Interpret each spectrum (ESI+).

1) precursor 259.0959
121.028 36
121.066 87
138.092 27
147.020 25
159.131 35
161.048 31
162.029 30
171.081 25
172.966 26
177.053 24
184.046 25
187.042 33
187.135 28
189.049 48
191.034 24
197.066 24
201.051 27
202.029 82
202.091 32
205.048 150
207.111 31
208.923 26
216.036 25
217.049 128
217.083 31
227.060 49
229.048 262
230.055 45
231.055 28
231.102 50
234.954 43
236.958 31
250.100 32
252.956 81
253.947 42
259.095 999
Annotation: Ion formula probably C15H15O4+. It comes off at 2.3 min.

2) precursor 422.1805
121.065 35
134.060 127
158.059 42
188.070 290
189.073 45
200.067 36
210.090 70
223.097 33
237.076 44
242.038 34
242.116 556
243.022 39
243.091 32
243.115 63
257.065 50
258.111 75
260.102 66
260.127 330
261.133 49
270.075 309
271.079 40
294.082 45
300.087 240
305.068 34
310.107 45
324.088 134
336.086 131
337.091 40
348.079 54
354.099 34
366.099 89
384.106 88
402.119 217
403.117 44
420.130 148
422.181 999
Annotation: Ion C21H28NO8+, likely [M+H]+ of C21H27NO8; structure open. A better scan would help confirm this. It comes off at 2.3 min.
Peak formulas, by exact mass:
  m/z 422.181 C21H28NO8+ precursor
  m/z 324.088 C18H14NO5+ (loss of C3H14O3)
  m/z 310.107 C18H16NO4+
  m/z 260.127 C15H18NO3+
  m/z 258.111 C15H16NO3+
  m/z 257.065 C11H13O7+
  m/z 243.115 C19H15+
  m/z 242.116 C15H16NO2+
  m/z 237.076 C12H13O5+
  m/z 223.097 C12H15O4+
  m/z 210.090 C14H12NO+
  m/z 188.070 C11H10NO2+
  m/z 158.059 C10H8NO+
  m/z 134.060 C8H8NO+
  m/z 121.065 C8H9O+

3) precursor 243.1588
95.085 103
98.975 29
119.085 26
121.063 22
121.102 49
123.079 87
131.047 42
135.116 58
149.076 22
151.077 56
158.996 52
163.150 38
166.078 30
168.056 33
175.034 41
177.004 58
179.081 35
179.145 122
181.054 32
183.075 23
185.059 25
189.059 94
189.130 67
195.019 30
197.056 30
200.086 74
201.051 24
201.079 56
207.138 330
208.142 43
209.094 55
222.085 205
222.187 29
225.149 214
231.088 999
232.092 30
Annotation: Ion formula probably C13H23O4+. Another ion of the same compound would help confirm this. Some main peaks are unassigned, so the spectrum may be mixed. It comes off at 2.4 min.

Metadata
Organism: Citrus sinensis
Acquired on: maXis 4G
Preparation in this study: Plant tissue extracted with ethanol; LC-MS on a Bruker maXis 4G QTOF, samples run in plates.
Material: Roots
Health: Survivor
Strain: Parson Brown
Hlb disease rating: 1.5
Genotype: rootstock: Sour Orange
Data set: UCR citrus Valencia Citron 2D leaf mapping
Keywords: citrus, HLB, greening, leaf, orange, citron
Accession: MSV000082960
